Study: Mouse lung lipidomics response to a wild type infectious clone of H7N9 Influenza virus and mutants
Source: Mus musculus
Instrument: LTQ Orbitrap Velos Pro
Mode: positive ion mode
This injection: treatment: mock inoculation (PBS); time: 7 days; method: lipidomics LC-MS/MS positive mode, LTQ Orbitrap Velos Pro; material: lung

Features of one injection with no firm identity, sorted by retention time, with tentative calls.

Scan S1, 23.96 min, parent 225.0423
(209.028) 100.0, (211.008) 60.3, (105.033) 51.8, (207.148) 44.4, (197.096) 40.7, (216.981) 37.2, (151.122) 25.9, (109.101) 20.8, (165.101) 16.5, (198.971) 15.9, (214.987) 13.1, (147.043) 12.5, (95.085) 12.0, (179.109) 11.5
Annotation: Not annotated.

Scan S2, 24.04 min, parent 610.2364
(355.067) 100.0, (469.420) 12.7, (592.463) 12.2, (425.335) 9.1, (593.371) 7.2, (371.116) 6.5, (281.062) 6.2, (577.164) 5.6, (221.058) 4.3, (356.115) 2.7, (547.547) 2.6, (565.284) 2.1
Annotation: Reads as siloxane background ion. This scan alone may not settle the call. Estimated probability 0.93.

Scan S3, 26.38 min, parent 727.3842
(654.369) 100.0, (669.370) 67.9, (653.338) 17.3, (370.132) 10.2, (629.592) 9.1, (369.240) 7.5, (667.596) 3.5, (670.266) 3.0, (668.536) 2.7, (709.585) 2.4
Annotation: Tentative formulas, best first: C32H59N2O16+, score 0.09.

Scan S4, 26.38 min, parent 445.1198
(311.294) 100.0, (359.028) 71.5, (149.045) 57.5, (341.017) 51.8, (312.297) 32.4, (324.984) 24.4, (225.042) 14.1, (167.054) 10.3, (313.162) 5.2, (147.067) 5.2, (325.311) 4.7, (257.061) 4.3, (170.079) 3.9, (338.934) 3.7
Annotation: Reads as siloxane background ion. Estimated probability 0.95.

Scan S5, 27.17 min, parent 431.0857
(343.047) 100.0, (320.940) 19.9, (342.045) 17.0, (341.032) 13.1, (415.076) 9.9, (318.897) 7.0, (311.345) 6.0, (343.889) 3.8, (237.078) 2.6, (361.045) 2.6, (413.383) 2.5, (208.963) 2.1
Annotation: Tentative formulas, best first: C15H19N4O9S+, score 0.28.

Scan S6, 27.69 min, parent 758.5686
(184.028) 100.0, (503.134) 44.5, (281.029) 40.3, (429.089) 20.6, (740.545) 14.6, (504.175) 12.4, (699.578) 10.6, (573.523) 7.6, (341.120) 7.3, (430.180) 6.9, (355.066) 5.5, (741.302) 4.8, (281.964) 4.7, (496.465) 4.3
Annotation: Best ion formula, uncertain: C42H81NO8P+.

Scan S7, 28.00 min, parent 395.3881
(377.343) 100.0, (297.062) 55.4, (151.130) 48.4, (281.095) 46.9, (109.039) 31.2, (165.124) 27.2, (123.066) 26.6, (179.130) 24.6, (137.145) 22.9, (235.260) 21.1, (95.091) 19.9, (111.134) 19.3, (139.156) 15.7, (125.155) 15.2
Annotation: The ion is C26H51O2+. This scan alone may not settle the call. Much of the strong signal is not assigned to this ion.

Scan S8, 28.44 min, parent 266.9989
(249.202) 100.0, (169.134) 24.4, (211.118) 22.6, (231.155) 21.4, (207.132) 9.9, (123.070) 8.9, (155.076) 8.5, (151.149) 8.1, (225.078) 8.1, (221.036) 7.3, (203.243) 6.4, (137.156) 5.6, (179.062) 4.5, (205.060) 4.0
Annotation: No confident match or formula.
